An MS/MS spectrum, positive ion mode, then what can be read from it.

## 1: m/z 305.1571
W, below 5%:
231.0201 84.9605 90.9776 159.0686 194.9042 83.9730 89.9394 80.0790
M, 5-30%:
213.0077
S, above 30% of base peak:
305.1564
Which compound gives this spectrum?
Composition C12H26NaO7+; not identified further. Another ion of the same compound would help confirm this. Elutes at 89 s.

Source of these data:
Source: Zea mays
Instrument: Q-Exactive
Preparation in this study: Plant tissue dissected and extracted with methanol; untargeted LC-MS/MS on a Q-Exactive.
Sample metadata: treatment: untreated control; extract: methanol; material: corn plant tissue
Project: Corn-Bacillus Interaction V
Accession: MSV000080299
